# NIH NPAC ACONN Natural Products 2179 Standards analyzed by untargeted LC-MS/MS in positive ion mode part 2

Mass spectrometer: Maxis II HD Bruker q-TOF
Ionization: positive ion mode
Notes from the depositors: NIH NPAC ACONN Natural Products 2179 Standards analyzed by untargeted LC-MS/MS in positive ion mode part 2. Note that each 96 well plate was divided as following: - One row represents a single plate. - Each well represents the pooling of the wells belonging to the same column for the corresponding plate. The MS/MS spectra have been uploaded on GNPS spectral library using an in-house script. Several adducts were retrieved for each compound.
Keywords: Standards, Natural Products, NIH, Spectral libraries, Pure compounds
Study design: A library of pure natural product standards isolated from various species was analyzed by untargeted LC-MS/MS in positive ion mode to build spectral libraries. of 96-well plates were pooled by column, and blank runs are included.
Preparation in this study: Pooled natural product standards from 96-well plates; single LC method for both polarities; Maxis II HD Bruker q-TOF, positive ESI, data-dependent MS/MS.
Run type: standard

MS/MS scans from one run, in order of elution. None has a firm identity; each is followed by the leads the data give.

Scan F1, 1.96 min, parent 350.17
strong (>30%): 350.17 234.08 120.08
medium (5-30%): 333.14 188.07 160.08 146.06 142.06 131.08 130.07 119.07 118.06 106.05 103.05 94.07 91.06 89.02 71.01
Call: [M+H]+ of C17H23N3O5; best candidate, uncertain: Cathestatin A, NCCCCNC(=O)C(Cc1ccccc1)NC(=O)C1OC1C(=O)O.
Candidates for C17H23N3O5 [M+H]+, with the chance of each: 0.55 Cathestatin A, NCCCCNC(=O)C(Cc1ccccc1)NC(=O)C1OC1C(=O)O; 0.45 none of these

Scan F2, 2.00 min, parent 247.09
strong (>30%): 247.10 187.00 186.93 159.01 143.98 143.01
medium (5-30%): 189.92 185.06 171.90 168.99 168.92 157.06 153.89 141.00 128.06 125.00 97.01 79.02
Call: Ion formula probably C14H15O4+.

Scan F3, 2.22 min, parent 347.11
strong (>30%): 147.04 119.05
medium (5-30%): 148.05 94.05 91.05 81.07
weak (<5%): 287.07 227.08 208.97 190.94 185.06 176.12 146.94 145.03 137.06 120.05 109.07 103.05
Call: Ion formula probably C18H19O7+. The call may need more than this one scan.

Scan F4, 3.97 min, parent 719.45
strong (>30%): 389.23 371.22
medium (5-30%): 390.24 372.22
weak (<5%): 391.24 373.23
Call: Ion formula probably C42H64NaO8+.
